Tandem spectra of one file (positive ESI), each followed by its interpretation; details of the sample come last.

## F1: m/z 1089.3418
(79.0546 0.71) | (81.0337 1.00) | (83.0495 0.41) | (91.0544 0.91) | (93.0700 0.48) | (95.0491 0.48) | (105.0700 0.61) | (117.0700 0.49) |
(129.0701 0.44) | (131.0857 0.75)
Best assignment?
Fragments with one fitting formula: 131.0857 C10H11+, 129.0701 C10H9+, 117.0700 C9H9+, 105.0700 C8H9+, 95.0491 C6H7O+, 93.0700 C7H9+, 91.0544 C7H7+, 83.0495 C5H7O+, 81.0337 C5H5O+, 79.0546 C6H7+. Retention 295 s.

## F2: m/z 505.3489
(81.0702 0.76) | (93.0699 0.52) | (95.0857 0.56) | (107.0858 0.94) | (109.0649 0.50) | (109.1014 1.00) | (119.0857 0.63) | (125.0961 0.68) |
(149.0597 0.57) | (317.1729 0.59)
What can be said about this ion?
Tentative formulas, best first: C25H49N2O8+ (95% of fragment height); C26H53N2O3S2+ (100% of fragment height). The first would be C25H48N2O8 as [M+H]+. Assuming C25H49N2O8+: main product ions: 149.0597 C9H9O2+, 125.0961 C8H13O+, 119.0857 C9H11+, 109.1014 C8H13+, 109.0649 C7H9O+, 107.0858 C8H11+, 95.0857 C7H11+, 93.0699 C7H9+, 81.0702 C6H9+. Retention 332 s.

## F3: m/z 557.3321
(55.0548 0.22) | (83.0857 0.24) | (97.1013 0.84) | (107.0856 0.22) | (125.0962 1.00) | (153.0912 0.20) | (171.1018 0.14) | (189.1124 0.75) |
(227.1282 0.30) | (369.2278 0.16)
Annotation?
Best ion formula, uncertain: C29H49O10+. A better scan would help confirm this. Confidence 0.89. Retention 329 s.
Assigned peaks: 55.0548: C4H7+; 83.0857: C6H11+; 97.1013: C7H13+; 107.0856: C8H11+; 125.0962: C8H13O+; 153.0912: C9H13O2+; 171.1018: C9H15O3+; 189.1124: C9H17O4+; 227.1282: C12H19O4+; 369.2278: C20H33O6+

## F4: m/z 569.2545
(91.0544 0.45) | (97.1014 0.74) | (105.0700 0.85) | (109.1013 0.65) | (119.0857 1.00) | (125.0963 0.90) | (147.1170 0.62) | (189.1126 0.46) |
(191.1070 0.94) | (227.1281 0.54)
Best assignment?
Tentative formulas, best first: C35H37O7+ (100% of fragment height). Fragments with one fitting formula: 147.1170 C11H15+, 125.0963 C8H13O+, 119.0857 C9H11+, 109.1013 C8H13+, 105.0700 C8H9+, 97.1014 C7H13+, 91.0544 C7H7+. Retention 347 s.

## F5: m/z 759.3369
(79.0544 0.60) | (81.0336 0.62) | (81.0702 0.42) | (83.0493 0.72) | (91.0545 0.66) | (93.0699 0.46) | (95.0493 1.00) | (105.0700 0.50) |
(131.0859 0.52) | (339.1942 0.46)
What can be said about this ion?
Tentative formulas, best first: C26H55N4O21+ (100% of fragment height); C43H51O12+ (95% of fragment height). Assuming C26H55N4O21+: fragments: 131.0859 C10H11+, 105.0700 C8H9+, 95.0493 C6H7O+, 93.0699 C7H9+, 91.0545 C7H7+, 83.0493 C5H7O+, 81.0702 C6H9+, 81.0336 C5H5O+, 79.0544 C6H7+. Retention 332 s.

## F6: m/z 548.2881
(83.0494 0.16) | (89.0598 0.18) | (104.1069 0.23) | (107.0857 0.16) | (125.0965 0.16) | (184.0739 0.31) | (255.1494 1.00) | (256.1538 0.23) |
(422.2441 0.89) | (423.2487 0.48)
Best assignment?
Fragments with one fitting formula: 125.0965 C8H13O+, 107.0857 C8H11+, 104.1069 C5H14NO+, 89.0598 C4H9O2+, 83.0494 C5H7O+. Retention 290 s.

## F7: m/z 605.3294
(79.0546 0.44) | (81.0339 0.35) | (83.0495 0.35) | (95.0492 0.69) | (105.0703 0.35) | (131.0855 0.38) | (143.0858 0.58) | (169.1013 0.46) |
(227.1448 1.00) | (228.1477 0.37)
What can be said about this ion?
Fragments with one fitting formula: 169.1013 C13H13+, 143.0858 C11H11+, 131.0855 C10H11+, 105.0703 C8H9+, 95.0492 C6H7O+, 83.0495 C5H7O+, 81.0339 C5H5O+, 79.0546 C6H7+. Retention 297 s.

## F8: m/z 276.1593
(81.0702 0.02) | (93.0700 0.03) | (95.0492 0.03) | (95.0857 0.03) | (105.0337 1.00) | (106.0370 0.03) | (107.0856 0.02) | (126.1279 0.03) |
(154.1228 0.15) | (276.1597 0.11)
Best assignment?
Ion C16H22NO3+, likely [M+H]+ of C16H21NO3; structure open. Confidence 0.77. Retention 343 s.
Assigned peaks: 105.0337: C7H5O+; 154.1228: C9H16NO+; 276.1597: C16H22NO3+ precursor

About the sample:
Source: Homo sapiens
Mass spectrometer: Q Exactive
Method: C18 RP-UHPLC Q Exactive positive
Swab type: S2
Extract: 90% methanol
Material: feces
Project: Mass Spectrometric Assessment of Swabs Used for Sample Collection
Keywords: Swab, metabolomics, GNPS, feces
